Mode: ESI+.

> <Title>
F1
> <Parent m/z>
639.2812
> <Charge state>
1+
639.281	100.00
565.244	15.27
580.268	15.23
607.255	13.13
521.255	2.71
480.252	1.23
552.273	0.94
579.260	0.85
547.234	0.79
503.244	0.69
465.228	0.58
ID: Ion formula probably C36H39N4O7+. Estimated probability 0.61. Retention 998 s.
Peaks:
  639.281 C36H39N4O7+ precursor
  607.255 C35H35N4O6+ (loss of CH4O)
  580.268 C34H36N4O5+•
  579.260 C34H35N4O5+ (loss of C2H4O2)
  565.244 C33H33N4O5+ (loss of C3H6O2)
  547.234 C33H31N4O4+ (loss of C3H8O3)

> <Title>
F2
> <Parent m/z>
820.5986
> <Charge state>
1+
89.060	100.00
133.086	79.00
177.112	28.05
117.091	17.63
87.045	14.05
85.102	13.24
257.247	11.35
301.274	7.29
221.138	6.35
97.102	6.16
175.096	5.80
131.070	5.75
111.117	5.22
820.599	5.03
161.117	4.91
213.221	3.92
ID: Tentatively CCCCCCCCCCCCOCCOCCOCCOCCOCCOCCOCCOCCOCCOCCOCCOCCOCCOCCO or a related isomer (C40H82O15, [M+NH4]+). Class: Organooxygen compounds. Estimated probability 0.56. Retention 906 s.
Chance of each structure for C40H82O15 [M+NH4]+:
  CCCCCCCCCCCCOCCOCCOCCOCCOCCOCCOCCOCCOCCOCCOCCOCCOCCOCCO (56%)
  none of these (44%)
Peaks:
  820.599 C40H86NO15+ precursor
  301.274 C18H37O3+
  257.247 C16H33O2+
  221.138 C10H21O5+
  177.112 C8H17O4+
  175.096 C8H15O4+
  161.117 C8H17O3+
  133.086 C6H13O3+
  131.070 C6H11O3+
  117.091 C6H13O2+
  111.117 C8H15+
  97.102 C7H13+
  89.060 C4H9O2+
  87.045 C4H7O2+
  85.102 C6H13+

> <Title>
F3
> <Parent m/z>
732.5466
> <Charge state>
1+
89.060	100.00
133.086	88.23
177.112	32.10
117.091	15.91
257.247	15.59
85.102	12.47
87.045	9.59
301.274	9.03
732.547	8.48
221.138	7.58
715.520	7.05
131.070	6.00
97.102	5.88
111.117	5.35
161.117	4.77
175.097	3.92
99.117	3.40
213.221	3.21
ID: Tentatively CCCCCCCCCCCCOCCOCCOCCOCCOCCOCCOCCOCCOCCOCCOCCOCCO or a related isomer (C36H74O13, [M+NH4]+). Estimated probability 0.55. Retention 909 s.
Chance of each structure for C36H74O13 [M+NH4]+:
  CCCCCCCCCCCCOCCOCCOCCOCCOCCOCCOCCOCCOCCOCCOCCOCCO (55%)
  none of these (45%)
Peaks:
  732.547 C36H78NO13+ precursor
  715.520 C36H75O13+ (loss of NH3)
  301.274 C18H37O3+
  257.247 C16H33O2+
  221.138 C10H21O5+
  177.112 C8H17O4+
  161.117 C8H17O3+
  133.086 C6H13O3+
  131.070 C6H11O3+
  117.091 C6H13O2+
  111.117 C8H15+
  97.102 C7H13+
  89.060 C4H9O2+
  87.045 C4H7O2+
  85.102 C6H13+

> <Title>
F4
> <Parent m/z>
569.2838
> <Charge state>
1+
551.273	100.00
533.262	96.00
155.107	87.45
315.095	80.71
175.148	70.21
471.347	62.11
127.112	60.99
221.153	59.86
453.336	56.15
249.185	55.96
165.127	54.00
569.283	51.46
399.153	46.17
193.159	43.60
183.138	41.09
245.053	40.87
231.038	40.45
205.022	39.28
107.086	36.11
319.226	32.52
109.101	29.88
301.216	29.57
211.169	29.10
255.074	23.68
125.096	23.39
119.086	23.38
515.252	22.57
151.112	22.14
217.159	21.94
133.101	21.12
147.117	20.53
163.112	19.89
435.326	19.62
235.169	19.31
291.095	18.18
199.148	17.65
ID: Ion formula probably C30H50BrO5+. Estimated probability 0.73. Retention 929 s.
Peaks:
  569.283 C30H50BrO5+ precursor
  551.273 C30H48BrO4+ (loss of H2O)
  533.262 C30H46BrO3+ (loss of 2 H2O)
  515.252 C30H44BrO2+ (loss of 3 H2O)
  471.347 C30H47O4+ (loss of H3BrO)
  453.336 C30H45O3+
  435.326 C30H43O2+
  399.153 C20H32BrO3+
  319.226 C20H31O3+
  315.095 C15H24BrO2+
  301.216 C20H29O2+
  291.095 C13H24BrO2+
  255.074 C13H20Br+
  249.185 C16H25O2+
  245.053 C11H18BrO+
  235.169 C15H23O2+
  231.038 C10H16BrO+
  221.153 C14H21O2+
  217.159 C15H21O+
  211.169 C13H23O2+
  205.022 C8H14BrO+
  199.148 C15H19+
  193.159 C13H21O+
  183.138 C11H19O2+
  175.148 C13H19+
  165.127 C11H17O+
  163.112 C11H15O+
  155.107 C9H15O2+
  151.112 C10H15O+
  147.117 C11H15+
  133.101 C10H13+
  127.112 C8H15O+
  125.096 C8H13O+
  119.086 C9H11+
  109.101 C8H13+
  107.086 C8H11+

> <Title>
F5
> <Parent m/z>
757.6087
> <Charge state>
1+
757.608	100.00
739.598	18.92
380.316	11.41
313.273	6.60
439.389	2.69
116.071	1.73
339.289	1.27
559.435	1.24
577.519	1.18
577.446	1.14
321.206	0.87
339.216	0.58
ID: Precursor loses H2O to 739.598. Tentative formulas, best first: C46H81N2O6+, score 0.89. The first would be C46H80N2O6 as [M+H]+. If C46H81N2O6+: peaks explained: 739.598 C46H79N2O5+, 577.519 C37H69O4+, 577.446 C35H61O6+, 559.435 C35H59O5+, 439.389 C26H51N2O3+, 380.316 C23H42NO3+, 339.289 C21H39O3+, 321.206 C19H29O4+, 313.273 C19H37O3+, 116.071 C5H10NO2+. Retention 932 s.

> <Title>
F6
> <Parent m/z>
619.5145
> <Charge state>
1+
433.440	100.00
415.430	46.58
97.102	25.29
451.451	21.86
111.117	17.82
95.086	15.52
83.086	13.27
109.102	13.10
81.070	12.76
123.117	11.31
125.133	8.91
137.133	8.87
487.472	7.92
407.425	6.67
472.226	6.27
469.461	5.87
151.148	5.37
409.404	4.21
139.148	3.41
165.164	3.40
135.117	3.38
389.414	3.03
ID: Likely formula C35H70O8 ([M+H]+, ion C35H71O8+). Much of the strong signal is not assigned to this ion. Retention 994 s.

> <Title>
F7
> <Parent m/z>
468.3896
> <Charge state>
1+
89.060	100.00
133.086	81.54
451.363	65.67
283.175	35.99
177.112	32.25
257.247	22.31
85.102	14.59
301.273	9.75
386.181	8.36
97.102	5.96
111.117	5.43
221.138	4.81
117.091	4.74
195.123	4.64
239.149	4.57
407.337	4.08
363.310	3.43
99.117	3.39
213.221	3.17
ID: Likely formula C24H50O7 ([M+NH4]+, ion C24H54NO7+). Estimated probability 0.81. Retention 919 s.
Chance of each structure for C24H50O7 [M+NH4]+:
  Hexaethylene glycol monododecyl ether, CCCCCCCCCCCCOCCOCCOCCOCCOCCOCCO (38%)
  CCCCCCCCCCC(C)OCCOCCOCCOCCOCCOCCO (in silico) (5%)
  none of these (57%)
Peaks:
  451.363 C24H51O7+ (loss of NH3)
  407.337 C22H47O6+ (loss of C2H7NO)
  283.175 C12H27O7+
  257.247 C16H33O2+
  239.149 C10H23O6+
  195.123 C8H19O5+
  117.091 C6H13O2+
  111.117 C8H15+
  97.102 C7H13+
  85.102 C6H13+

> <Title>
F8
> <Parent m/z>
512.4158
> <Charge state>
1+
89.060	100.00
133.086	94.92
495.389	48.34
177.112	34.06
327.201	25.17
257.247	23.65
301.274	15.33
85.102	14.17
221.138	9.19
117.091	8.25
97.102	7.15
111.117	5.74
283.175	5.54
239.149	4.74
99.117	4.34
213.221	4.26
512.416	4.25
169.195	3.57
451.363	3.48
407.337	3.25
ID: [M+NH4]+ of C26H54O8; probably Dodecylheptaglycol, CCCCCCCCCCCCOCCOCCOCCOCCOCCOCCOCCO or a near isomer. Class: Organooxygen compounds. Estimated probability 0.70. Retention 916 s.
Chance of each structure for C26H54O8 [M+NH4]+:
  Dodecylheptaglycol, CCCCCCCCCCCCOCCOCCOCCOCCOCCOCCOCCO (70%)
  none of these (30%)
Peaks:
  512.416 C26H58NO8+ precursor
  495.389 C26H55O8+ (loss of NH3)
  327.201 C14H31O8+
  283.175 C12H27O7+
  257.247 C16H33O2+
  239.149 C10H23O6+
  221.138 C10H21O5+
  213.221 C14H29O+
  177.112 C8H17O4+
  133.086 C6H13O3+
  117.091 C6H13O2+
  111.117 C8H15+
  99.117 C7H15+
  97.102 C7H13+
  89.060 C4H9O2+
  85.102 C6H13+

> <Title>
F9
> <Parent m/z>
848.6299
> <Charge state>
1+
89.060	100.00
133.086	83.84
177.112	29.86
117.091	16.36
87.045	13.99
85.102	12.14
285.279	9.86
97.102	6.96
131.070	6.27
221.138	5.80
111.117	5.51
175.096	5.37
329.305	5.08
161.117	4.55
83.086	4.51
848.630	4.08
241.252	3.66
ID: Likely formula C42H86O15 ([M+NH4]+, ion C42H90NO15+). Estimated probability 0.78. Retention 955 s.
Chance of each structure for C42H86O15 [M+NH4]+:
  CCCCCCCCCCCCCCOCCOCCOCCOCCOCCOCCOCCOCCOCCOCCOCCOCCOCCOCCO (47%)
  none of these (53%)
Peaks:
  848.630 C42H90NO15+ precursor
  329.305 C20H41O3+
  285.279 C18H37O2+
  221.138 C10H21O5+
  177.112 C8H17O4+
  175.096 C8H15O4+
  161.117 C8H17O3+
  133.086 C6H13O3+
  131.070 C6H11O3+
  117.091 C6H13O2+
  111.117 C8H15+
  97.102 C7H13+
  89.060 C4H9O2+
  87.045 C4H7O2+
  85.102 C6H13+
  83.086 C6H11+

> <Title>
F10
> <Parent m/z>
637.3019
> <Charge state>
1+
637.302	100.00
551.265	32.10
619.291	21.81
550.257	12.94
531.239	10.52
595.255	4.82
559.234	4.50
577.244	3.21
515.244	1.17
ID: Likely formula C37H40N4O6 ([M+H]+, ion C37H41N4O6+). Estimated probability 0.88. Retention 989 s.
Peaks:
  637.302 C37H41N4O6+ precursor
  619.291 C37H39N4O5+ (loss of H2O)
  595.255 C34H35N4O6+ (loss of C3H6)
  577.244 C34H33N4O5+ (loss of C3H8O)
  559.234 C34H31N4O4+ (loss of C3H10O2)
  551.265 C33H35N4O4+ (loss of C4H6O2)
  550.257 C33H34N4O4+•
  531.239 C33H31N4O3+

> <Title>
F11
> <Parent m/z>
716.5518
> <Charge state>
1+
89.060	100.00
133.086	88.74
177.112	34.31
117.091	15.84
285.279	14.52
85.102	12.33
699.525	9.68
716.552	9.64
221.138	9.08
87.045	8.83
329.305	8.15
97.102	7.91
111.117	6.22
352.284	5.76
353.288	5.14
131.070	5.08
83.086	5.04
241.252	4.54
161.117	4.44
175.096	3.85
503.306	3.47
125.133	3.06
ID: Tentatively CCCCCCCCCCCCCCOCCOCCOCCOCCOCCOCCOCCOCCOCCOCCOCCO or a related isomer (C36H74O12, [M+NH4]+). Estimated probability 0.69. Retention 960 s.
Chance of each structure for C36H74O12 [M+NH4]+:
  CCCCCCCCCCCCCCOCCOCCOCCOCCOCCOCCOCCOCCOCCOCCOCCO (69%)
  none of these (31%)
Peaks:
  716.552 C36H78NO12+ precursor
  699.525 C36H75O12+ (loss of NH3)
  352.284 C21H38NO3+
  329.305 C20H41O3+
  285.279 C18H37O2+
  241.252 C16H33O+
  221.138 C10H21O5+
  177.112 C8H17O4+
  161.117 C8H17O3+
  133.086 C6H13O3+
  131.070 C6H11O3+
  117.091 C6H13O2+
  111.117 C8H15+
  97.102 C7H13+
  89.060 C4H9O2+
  87.045 C4H7O2+
  85.102 C6H13+
  83.086 C6H11+

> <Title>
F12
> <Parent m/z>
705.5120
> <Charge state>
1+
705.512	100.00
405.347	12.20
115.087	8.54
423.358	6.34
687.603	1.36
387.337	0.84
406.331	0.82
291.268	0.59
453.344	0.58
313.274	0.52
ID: Low-mass fragments fit 115.087 C5H11N2O+. Tentative formulas, best first: C34H69N6O9+, score 0.14. Retention 1010 s.

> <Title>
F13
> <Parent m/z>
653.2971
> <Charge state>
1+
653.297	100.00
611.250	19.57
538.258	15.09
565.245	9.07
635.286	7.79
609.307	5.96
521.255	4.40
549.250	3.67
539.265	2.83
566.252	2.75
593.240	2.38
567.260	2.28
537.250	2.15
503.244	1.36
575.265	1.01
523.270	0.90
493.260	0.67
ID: Likely formula C37H40N4O7 ([M+H]+, ion C37H41N4O7+). Estimated probability 0.81. Retention 995 s.
Peaks:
  653.297 C37H41N4O7+ precursor
  635.286 C37H39N4O6+ (loss of H2O)
  611.250 C34H35N4O7+ (loss of C3H6)
  609.307 C36H41N4O5+ (loss of CO2)
  593.240 C34H33N4O6+ (loss of C3H8O)
  575.265 C35H35N4O4+ (loss of C2H6O3)
  567.260 C33H35N4O5+ (loss of C4H6O2)
  565.245 C33H33N4O5+ (loss of C4H8O2)
  549.250 C33H33N4O4+
  539.265 C32H35N4O4+
  537.250 C32H33N4O4+
  521.255 C32H33N4O3+

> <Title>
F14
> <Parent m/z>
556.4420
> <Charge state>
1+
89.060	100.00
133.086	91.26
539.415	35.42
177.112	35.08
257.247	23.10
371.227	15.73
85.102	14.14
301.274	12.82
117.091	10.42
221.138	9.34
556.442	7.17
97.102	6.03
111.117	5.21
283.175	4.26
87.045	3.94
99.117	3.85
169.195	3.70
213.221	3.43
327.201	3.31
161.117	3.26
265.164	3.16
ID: Tentatively Octaethylene glycol monododecyl ether, CCCCCCCCCCCCOCCOCCOCCOCCOCCOCCOCCOCCO or a related isomer (C28H58O9, [M+NH4]+). Estimated probability 0.58. Retention 915 s.
Chance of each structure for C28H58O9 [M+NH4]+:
  Octaethylene glycol monododecyl ether, CCCCCCCCCCCCOCCOCCOCCOCCOCCOCCOCCOCCO (58%)
  none of these (42%)
Peaks:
  556.442 C28H62NO9+ precursor
  539.415 C28H59O9+ (loss of NH3)
  371.227 C16H35O9+
  301.274 C18H37O3+
  283.175 C12H27O7+
  257.247 C16H33O2+
  221.138 C10H21O5+
  177.112 C8H17O4+
  133.086 C6H13O3+
  117.091 C6H13O2+
  111.117 C8H15+
  97.102 C7H13+
  89.060 C4H9O2+
  85.102 C6H13+

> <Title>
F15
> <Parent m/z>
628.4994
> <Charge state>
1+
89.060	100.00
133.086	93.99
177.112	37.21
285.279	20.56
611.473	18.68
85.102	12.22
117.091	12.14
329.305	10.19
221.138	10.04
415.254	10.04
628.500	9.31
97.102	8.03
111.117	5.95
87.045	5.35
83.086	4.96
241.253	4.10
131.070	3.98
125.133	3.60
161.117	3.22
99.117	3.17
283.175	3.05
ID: Tentatively CCCCCCCCCCCCCCOCCOCCOCCOCCOCCOCCOCCOCCOCCO or a related isomer (C32H66O10, [M+NH4]+). Estimated probability 0.68. Retention 965 s.
Chance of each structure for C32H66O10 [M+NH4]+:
  CCCCCCCCCCCCCCOCCOCCOCCOCCOCCOCCOCCOCCOCCO (68%)
  none of these (32%)
Peaks:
  628.500 C32H70NO10+ precursor
  611.473 C32H67O10+ (loss of NH3)
  415.254 C18H39O10+
  329.305 C20H41O3+
  285.279 C18H37O2+
  241.253 C16H33O+
  221.138 C10H21O5+
  177.112 C8H17O4+
  133.086 C6H13O3+
  117.091 C6H13O2+
  111.117 C8H15+
  97.102 C7H13+
  89.060 C4H9O2+
  87.045 C4H7O2+
  85.102 C6H13+
  83.086 C6H11+

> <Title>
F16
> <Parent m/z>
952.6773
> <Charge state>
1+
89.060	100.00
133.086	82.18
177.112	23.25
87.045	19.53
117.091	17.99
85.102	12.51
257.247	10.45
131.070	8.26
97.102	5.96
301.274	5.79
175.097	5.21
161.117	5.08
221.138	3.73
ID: Tentatively CCCCCCCCCCCCOCCOCCOCCOCCOCCOCCOCCOCCOCCOCCOCCOCCOCCOCCOCCOCCOCCO or a related isomer (C46H94O18, [M+NH4]+). Estimated probability 0.55. Retention 903 s.
Chance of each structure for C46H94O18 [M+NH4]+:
  CCCCCCCCCCCCOCCOCCOCCOCCOCCOCCOCCOCCOCCOCCOCCOCCOCCOCCOCCOCCOCCO (55%)
  none of these (45%)
Peaks:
  301.274 C18H37O3+
  257.247 C16H33O2+
  177.112 C8H17O4+
  175.097 C8H15O4+
  161.117 C8H17O3+
  133.086 C6H13O3+
  131.070 C6H11O3+
  117.091 C6H13O2+
  97.102 C7H13+
  89.060 C4H9O2+
  87.045 C4H7O2+
  85.102 C6H13+

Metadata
Organism: Cyanobacteria
MS platform: Q Exactive
Preparation in this study: Crude extract, SPE fractions and purified compound analysed by UHR-MS/MS on a Q Exactive at 140k resolution.
Run details: method: Q Exactive, 140k resolution; extract: crude extract
Data set: MS/MS screening of Rivulariapeptolide Extracts
